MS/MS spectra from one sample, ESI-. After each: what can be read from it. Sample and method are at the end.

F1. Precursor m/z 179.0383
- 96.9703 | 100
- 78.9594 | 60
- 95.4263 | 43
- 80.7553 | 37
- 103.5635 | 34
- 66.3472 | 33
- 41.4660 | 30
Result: Ion formula probably C6H11O4S-. A better scan would help confirm this. Some main peaks are unassigned, so the spectrum may be mixed. The spectrum may be mixed. Observed at 790 s. CE 77.

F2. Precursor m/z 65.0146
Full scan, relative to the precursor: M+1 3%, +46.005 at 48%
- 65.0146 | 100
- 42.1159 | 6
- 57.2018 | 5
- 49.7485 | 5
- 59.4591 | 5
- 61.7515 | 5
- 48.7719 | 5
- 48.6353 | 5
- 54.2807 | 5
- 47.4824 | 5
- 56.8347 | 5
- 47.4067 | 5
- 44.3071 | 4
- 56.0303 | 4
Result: Likely formula C3H2N2 ([M-H]-, ion C3HN2-). Observed at 790 s. CE 77.

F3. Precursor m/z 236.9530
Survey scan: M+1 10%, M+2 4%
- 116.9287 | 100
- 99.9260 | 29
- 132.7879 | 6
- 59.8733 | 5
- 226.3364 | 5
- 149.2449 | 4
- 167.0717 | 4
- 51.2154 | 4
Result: Reads as inorganic or metal-containing ion. A better scan would help confirm this. Observed at 791 s. CE 77.

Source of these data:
Species: Escherichia coli
MS platform: Thermo Orbitrap Exploris 240
Preparation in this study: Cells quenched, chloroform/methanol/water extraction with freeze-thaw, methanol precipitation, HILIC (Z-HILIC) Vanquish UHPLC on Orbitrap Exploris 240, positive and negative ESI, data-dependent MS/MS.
Time: 2 h
Strain: clinical isolate
Material: bacterial cell pellet
Dose: 4x MIC
Title: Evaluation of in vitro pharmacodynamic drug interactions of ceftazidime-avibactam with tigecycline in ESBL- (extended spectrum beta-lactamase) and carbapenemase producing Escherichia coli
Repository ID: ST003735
